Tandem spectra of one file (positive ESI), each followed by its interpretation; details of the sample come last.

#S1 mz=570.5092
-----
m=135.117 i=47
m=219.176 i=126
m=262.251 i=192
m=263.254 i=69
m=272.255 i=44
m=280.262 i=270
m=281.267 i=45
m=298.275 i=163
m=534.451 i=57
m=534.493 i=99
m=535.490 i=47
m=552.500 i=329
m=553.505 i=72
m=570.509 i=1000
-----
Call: The ion is C34H68NO5+. This scan alone may not settle the call. Eluted at 12.4 min.

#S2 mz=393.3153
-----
m=83.085 i=30 (C6H11+)
m=169.102 i=40
m=197.132 i=34 (C15H17+)
m=199.110 i=28 (C14H15O+)
m=241.156 i=41
m=253.156 i=129 (C18H21O+)
m=254.156 i=31
m=267.175 i=32
m=268.181 i=461 (C19H24O+•)
m=269.187 i=67
m=270.191 i=59
m=391.158 i=30
m=391.332 i=67
m=393.314 i=1000 (precursor)
-----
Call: Best ion formula, uncertain: C28H41O+. This scan alone may not settle the call. Estimated probability 0.71. Eluted at 12.4 min.

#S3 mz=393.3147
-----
m=83.086 i=38 (C6H11+)
m=183.114 i=24
m=185.130 i=21
m=197.133 i=24
m=199.114 i=23
m=209.132 i=36 (C16H17+)
m=215.141 i=23 (C15H19O+)
m=253.158 i=65 (C18H21O+)
m=254.162 i=33
m=267.174 i=33 (C19H23O+)
m=268.182 i=353 (C19H24O+•)
m=269.188 i=55
m=391.207 i=20
m=393.315 i=1000 (precursor)
-----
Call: Best ion formula, uncertain: C28H41O+. This scan alone may not settle the call. Estimated probability 0.72. Eluted at 12.5 min.

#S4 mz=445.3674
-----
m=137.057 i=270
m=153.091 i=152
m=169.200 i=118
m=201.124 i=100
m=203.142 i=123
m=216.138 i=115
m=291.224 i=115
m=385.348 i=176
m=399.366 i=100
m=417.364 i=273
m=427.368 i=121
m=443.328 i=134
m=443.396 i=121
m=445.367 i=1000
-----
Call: Best ion formula, uncertain: C29H49O3+. This scan alone may not settle the call. Eluted at 12.5 min.

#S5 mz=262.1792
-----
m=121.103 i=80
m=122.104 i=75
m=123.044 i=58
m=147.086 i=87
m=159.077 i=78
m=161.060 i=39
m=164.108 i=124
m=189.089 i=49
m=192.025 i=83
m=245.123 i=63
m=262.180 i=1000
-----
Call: Best ion formula, uncertain: C16H24NO2+. This scan alone may not settle the call. Eluted at 12.5 min.

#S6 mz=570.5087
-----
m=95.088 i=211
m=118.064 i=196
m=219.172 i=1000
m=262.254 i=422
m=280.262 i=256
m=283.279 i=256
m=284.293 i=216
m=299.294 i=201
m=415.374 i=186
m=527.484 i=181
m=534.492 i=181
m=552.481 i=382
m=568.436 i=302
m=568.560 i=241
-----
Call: Best ion formula, uncertain: C34H68NO5+. Eluted at 12.5 min.

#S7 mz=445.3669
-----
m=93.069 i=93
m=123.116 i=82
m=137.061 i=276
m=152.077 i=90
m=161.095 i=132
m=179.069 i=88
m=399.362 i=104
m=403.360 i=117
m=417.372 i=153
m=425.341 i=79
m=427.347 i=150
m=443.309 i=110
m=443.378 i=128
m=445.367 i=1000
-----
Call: Best ion formula, uncertain: C29H49O3+. Eluted at 12.5 min.

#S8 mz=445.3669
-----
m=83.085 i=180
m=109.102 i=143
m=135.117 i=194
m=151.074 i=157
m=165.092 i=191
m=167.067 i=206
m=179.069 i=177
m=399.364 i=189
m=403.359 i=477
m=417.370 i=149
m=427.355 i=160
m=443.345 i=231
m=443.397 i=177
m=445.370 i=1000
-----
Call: Losses from the precursor: H2O to 427.355, CO to 417.370. Small ions: 83.085 C6H11+. No formula scored well. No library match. Eluted at 12.5 min.

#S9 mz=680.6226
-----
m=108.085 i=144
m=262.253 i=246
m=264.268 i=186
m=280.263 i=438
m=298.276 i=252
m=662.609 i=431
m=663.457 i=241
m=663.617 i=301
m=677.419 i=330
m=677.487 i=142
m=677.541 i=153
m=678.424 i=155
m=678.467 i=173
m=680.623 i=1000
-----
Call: Losses from the precursor: H2O to 662.609. No formula scored well. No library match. Eluted at 12.6 min.

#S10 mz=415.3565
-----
m=83.087 i=83
m=95.085 i=86 (C7H11+)
m=137.060 i=161 (C8H9O2+)
m=151.074 i=1000 (C9H11O2+)
m=151.152 i=81
m=153.055 i=143
m=177.091 i=425 (C11H13O2+)
m=178.092 i=86
m=187.114 i=95
m=191.108 i=223
m=205.122 i=238 (C13H17O2+)
m=277.184 i=107
m=387.321 i=81
m=415.357 i=912 (precursor)
-----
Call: Best ion formula, uncertain: C28H47O2+. Likely class: Prenol lipids. Estimated probability 0.85. Eluted at 12.6 min.
Ranked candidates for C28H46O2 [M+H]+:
CC(=CCCC(C)CCCC1(C)CCc2c(C)c(O)cc(C)c2O1)CCCC(C)C 0.10
CC(=CCCC(C)CCCC1(C)CCc2cc(O)c(C)c(C)c2O1)CCCC(C)C 0.09
CC(C)=CCCC(C)CCCC(C)CCCC1(C)CCc2c(C)c(O)cc(C)c2O1 0.09
CC(C)=CCCC(C)CCCC(C)CCCC1(C)CCc2cc(O)c(C)c(C)c2O1 0.09
CC(=CCCC1(C)CCc2c(C)c(O)cc(C)c2O1)CCCC(C)CCCC(C)C 0.07
other 0.56

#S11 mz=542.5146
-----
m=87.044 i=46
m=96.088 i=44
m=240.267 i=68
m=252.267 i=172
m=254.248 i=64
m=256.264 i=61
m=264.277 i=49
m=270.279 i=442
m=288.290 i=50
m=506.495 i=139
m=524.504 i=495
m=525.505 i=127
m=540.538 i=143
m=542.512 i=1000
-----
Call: The ion is C33H68NO4+. This scan alone may not settle the call. Eluted at 12.6 min.

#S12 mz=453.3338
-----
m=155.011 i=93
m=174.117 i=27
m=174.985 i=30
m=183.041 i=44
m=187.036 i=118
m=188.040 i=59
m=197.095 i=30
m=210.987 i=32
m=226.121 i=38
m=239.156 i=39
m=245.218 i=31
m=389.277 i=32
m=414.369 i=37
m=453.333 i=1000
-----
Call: Best ion formula, uncertain: C28H46NaO3+. This ion alone may not settle the call. Eluted at 12.6 min.

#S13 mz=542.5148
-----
m=123.116 i=53 (C9H15+)
m=240.267 i=39 (C16H34N+)
m=252.267 i=219 (C17H34N+)
m=253.272 i=103
m=254.247 i=71 (C16H32NO+)
m=270.280 i=344
m=271.277 i=43
m=506.495 i=130
m=507.491 i=46
m=524.503 i=406 (C33H66NO3+ loss of H2O)
m=525.511 i=154
m=540.391 i=60
m=540.561 i=51
m=542.514 i=1000 (precursor)
-----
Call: Ion C33H68NO4+, likely [M+H]+ of C33H67NO4; structure open. Likely class: Sphingolipids. This scan alone may not settle the call. Estimated probability 0.93. Eluted at 12.6 min.

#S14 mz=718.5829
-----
m=87.043 i=48 (C4H7O2+)
m=184.074 i=103 (C12H10NO+)
m=266.282 i=262
m=272.258 i=185 (C16H34NO2+)
m=284.295 i=299 (C18H38NO+)
m=285.295 i=80
m=520.508 i=98 (C34H66NO2+)
m=538.517 i=860 (C34H68NO3+)
m=539.522 i=304
m=540.525 i=63
m=556.530 i=1000 (C34H70NO4+)
m=557.529 i=314 (C38H69O2+)
m=558.536 i=118
m=718.580 i=94 (precursor)
-----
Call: Tentatively the lipid HexCer 34:0;O3 (C40H79NO9, [M+H]+). Estimated probability 0.57. Eluted at 12.6 min.

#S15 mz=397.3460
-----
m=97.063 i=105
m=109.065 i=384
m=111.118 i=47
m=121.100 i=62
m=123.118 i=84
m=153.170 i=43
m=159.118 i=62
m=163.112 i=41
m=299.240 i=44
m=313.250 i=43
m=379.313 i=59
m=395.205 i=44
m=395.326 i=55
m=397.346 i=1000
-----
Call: Best ion formula, uncertain: C28H45O+. Eluted at 12.6 min.

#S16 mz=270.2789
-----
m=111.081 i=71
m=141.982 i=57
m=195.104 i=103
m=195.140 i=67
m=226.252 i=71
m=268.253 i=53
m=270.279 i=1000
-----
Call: Best ion formula, uncertain: C17H36NO+. Possibly formed in the source. Eluted at 12.7 min.

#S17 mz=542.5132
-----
m=95.084 i=33
m=252.268 i=147 (C17H34N+)
m=254.247 i=72 (C16H32NO+)
m=268.264 i=30 (C17H34NO+)
m=270.281 i=218
m=271.277 i=71
m=272.261 i=36
m=288.287 i=34 (C17H38NO2+)
m=506.490 i=118 (C33H64NO2+ loss of 2 H2O)
m=507.496 i=49
m=524.503 i=408 (C33H66NO3+ loss of H2O)
m=525.505 i=121
m=540.540 i=49
m=542.513 i=1000 (precursor)
-----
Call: Ion C33H68NO4+, likely [M+H]+ of C33H67NO4; structure open. Likely class: Sphingolipids. This scan alone may not settle the call. Estimated probability 0.93. Eluted at 12.7 min.

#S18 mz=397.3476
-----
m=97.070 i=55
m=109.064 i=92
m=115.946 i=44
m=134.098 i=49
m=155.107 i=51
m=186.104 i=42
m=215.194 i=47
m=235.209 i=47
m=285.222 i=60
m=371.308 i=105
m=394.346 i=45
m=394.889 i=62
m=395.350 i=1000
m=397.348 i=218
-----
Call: Best ion formula, uncertain: C28H45O+. This scan alone may not settle the call. Much of the strong signal is not assigned to this ion. Eluted at 12.7 min.

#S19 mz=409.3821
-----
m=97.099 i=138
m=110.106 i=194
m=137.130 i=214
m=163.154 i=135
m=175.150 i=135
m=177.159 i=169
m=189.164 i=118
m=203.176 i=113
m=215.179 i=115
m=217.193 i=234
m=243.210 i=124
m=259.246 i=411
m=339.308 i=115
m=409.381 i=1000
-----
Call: Best ion formula, uncertain: C30H49+. Eluted at 12.7 min.

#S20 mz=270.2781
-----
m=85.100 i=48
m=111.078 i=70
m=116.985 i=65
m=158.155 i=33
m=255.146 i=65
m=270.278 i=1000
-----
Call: The ion is C17H36NO+. Possibly formed in the source. Eluted at 12.7 min.

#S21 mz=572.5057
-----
m=81.070 i=151 (C6H9+)
m=95.087 i=90
m=257.226 i=212 (C19H29+)
m=264.267 i=90 (C18H34N+)
m=274.253 i=373 (C19H32N+)
m=275.245 i=154
m=280.266 i=95
m=282.280 i=185
m=292.262 i=115 (C19H34NO+)
m=376.321 i=117 (C24H42NO2+)
m=536.493 i=137
m=554.492 i=1000 (C37H64NO2+ loss of H2O)
m=555.500 i=231 (C37H65NO2+•)
m=556.499 i=61
-----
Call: Tentatively the lipid Cer 37:5;O2 (C37H65NO3, [M+H]+). Estimated probability 0.53. Eluted at 12.8 min.

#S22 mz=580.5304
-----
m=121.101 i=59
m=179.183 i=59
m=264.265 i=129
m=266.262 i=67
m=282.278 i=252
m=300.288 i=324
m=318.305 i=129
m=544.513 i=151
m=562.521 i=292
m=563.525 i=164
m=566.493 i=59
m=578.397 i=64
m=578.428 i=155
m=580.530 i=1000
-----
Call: Ion C36H70NO4+, likely [M+H]+ of C36H69NO4; structure open. Eluted at 12.8 min.

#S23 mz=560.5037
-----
m=250.251 i=72
m=262.252 i=1000 (C18H32N+)
m=263.256 i=167
m=264.268 i=184 (C18H34N+)
m=278.119 i=55
m=280.261 i=162 (C18H34NO+)
m=282.292 i=57
m=294.112 i=86
m=309.140 i=89
m=524.484 i=91
m=542.492 i=726 (C36H64NO2+ loss of H2O)
m=543.491 i=239
m=544.495 i=89
m=558.487 i=83
-----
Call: Tentatively the lipid Cer 36:4;O2 (C36H65NO3, [M+H]+). Estimated probability 0.58. Eluted at 12.9 min.

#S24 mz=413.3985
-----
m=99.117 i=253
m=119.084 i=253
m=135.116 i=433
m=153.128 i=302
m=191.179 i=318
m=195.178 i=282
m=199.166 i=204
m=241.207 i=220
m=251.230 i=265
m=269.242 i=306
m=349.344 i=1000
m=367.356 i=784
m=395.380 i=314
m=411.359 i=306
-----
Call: The ion is C26H53O3+. Much of the strong signal is not assigned to this ion. Eluted at 12.9 min.

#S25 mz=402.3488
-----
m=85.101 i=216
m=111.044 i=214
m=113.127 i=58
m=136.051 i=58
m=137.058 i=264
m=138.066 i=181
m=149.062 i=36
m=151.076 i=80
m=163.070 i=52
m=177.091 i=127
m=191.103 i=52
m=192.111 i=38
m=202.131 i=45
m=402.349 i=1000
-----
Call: Small ions: 111.044 C6H7O2+, 85.101 C6H13+. No formula scored well. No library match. Eluted at 12.9 min.

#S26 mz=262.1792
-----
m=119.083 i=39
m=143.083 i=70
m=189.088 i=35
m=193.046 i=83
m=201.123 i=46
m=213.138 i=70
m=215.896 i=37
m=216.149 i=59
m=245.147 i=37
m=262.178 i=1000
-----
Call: Best ion formula, uncertain: C16H24NO2+. This scan alone may not settle the call. Eluted at 12.9 min.

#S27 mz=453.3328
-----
m=93.068 i=34
m=106.063 i=29
m=140.113 i=27
m=155.011 i=47
m=187.036 i=801 (C9H8NaO3+)
m=187.104 i=27
m=207.182 i=28
m=286.761 i=30
m=354.290 i=32
m=397.300 i=36
m=450.377 i=32
m=450.410 i=35
m=451.325 i=44
m=453.334 i=1000 (precursor)
-----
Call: Best ion formula, uncertain: C28H46NaO3+. Estimated probability 0.59. Eluted at 12.9 min.

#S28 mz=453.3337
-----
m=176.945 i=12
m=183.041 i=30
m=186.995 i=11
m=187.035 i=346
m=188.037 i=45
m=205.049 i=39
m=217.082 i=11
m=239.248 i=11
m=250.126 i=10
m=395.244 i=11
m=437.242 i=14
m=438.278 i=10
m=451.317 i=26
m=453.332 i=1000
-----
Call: Ranked ion formulas (unconfirmed): C23H50O6P+ 0.61. If right, neutral C23H49O6P, [M+H]+. Under C23H50O6P+: assigned ions: 187.035 C4H12O6P+, 183.041 C5H12O5P+. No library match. Eluted at 12.9 min.

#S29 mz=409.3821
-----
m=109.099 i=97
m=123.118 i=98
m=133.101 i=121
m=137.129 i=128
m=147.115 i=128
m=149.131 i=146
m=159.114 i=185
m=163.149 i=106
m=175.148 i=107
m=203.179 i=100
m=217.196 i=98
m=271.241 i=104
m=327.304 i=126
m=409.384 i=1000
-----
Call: Small ions: 133.101 C10H13+. No formula scored well. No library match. Eluted at 12.9 min.

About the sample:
Species: Mus musculus
Acquired on: Bruker impact HD (Q-TOF)
Preparation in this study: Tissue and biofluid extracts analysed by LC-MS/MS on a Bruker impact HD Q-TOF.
Sample: time: embryonic day 17.5
Data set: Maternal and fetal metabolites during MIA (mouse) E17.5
